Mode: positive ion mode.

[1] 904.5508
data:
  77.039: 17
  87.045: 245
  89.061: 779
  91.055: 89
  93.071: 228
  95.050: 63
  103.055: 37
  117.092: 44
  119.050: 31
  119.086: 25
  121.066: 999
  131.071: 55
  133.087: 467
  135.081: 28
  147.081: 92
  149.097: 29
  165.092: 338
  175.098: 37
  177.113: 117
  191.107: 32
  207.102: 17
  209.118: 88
Tentatively OCCOCCOCCOCCOCCOCCOCCOCCOCCOCCOCCOCCOCCOCCOCCOCCOCCOCCOc1ccccc1 (C42H78O19, [M+NH4]+). Confidence 0.64. Retention 5.3 min.
Ranked candidates for C42H78O19 [M+NH4]+: 0.64 OCCOCCOCCOCCOCCOCCOCCOCCOCCOCCOCCOCCOCCOCCOCCOCCOCCOCCOc1ccccc1; 0.36 something else

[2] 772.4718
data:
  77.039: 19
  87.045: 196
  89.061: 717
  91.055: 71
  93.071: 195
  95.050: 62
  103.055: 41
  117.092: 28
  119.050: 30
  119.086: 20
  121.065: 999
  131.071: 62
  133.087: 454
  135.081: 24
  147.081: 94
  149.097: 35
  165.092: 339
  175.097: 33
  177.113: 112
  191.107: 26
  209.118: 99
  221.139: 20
Likely OCCOCCOCCOCCOCCOCCOCCOCCOCCOCCOCCOCCOCCOCCOCCOc1ccccc1 (C36H66O16, [M+NH4]+). Likely class: Phenol ethers. Confidence 0.72. Retention 5.2 min.
Ranked candidates for C36H66O16 [M+NH4]+: 0.72 OCCOCCOCCOCCOCCOCCOCCOCCOCCOCCOCCOCCOCCOCCOCCOc1ccccc1; 0.28 something else

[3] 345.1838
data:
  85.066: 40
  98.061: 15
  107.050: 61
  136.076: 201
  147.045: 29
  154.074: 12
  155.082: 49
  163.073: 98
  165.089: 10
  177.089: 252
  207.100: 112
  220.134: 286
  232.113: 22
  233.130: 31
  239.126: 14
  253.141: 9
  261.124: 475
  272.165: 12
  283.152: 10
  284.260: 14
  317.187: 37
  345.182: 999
By mass alone: 155.082 C7H11N2O2+, 136.076 C8H10NO+, 107.050 C7H7O+. Retention 5.2 min.

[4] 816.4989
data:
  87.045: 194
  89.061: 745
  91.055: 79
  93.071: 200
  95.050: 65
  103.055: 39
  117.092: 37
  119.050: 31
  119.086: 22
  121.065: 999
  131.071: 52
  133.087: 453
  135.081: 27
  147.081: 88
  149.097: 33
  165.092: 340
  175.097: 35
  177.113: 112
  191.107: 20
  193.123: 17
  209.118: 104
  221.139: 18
Likely formula C38H70O17 ([M+NH4]+, ion C38H74NO17+). Confidence 0.76. Retention 5.2 min.
Ranked candidates for C38H70O17 [M+NH4]+: 0.21 OCCOCCOCCOCCOCCOCCOCCOCCOCCOCCOCCOCCOCCOCCOCCOCCOc1ccccc1 (in silico); 0.79 something else

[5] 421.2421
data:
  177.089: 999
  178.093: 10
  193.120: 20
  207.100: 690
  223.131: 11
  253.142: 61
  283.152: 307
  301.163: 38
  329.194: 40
Likely COCOCN(COC)c1nc(N(COC)COC)nc(N(COC)COC)n1 (C16H32N6O7, [M+H]+). Likely class: Organonitrogen compounds. Confidence 0.76. Retention 5.3 min.
Ranked candidates for C16H32N6O7 [M+H]+: 0.76 COCOCN(COC)c1nc(N(COC)COC)nc(N(COC)COC)n1; 0.24 something else

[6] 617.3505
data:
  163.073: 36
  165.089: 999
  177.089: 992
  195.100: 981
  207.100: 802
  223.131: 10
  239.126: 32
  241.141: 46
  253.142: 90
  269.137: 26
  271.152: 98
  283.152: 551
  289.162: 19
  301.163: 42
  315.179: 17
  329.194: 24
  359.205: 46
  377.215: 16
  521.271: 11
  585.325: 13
Tentative composition C23H45N12O8+. Confidence 0.60. Retention 5.3 min.
Ranked candidates for C23H44N12O8 [M+H]+: 0.21 COCN(COC)c1nc(NCNc2nc(N(COC)COC)nc(N(COC)COC)n2)nc(N(COC)COC)n1; 0.79 something else

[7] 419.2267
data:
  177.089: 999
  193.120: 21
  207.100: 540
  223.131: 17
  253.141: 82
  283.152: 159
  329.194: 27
Tentatively COCN(COC)c1nc(N(COC)COC)nc(N(COC)COC(C)=O)n1 (C16H30N6O7, [M+H]+). Likely class: Organonitrogen compounds. Confidence 0.50. Retention 5.4 min.
Ranked candidates for C16H30N6O7 [M+H]+: 0.50 COCN(COC)c1nc(N(COC)COC)nc(N(COC)COC(C)=O)n1; 0.50 something else

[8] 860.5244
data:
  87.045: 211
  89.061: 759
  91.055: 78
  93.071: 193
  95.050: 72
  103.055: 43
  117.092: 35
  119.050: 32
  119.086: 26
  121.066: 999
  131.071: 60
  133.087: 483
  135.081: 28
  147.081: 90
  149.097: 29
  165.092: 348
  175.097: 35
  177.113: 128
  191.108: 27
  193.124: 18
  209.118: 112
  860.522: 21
By mass alone: 133.087 C6H13O3+, 121.066 C8H9O+, 89.061 C4H9O2+. Retention 5.3 min.

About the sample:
The study covers: Epicoccum, Bacillus
MS platform: Q Exactive
Preparation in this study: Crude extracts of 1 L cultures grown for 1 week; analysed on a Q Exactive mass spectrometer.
Material: crude extract of culture
Time: 1 week
Data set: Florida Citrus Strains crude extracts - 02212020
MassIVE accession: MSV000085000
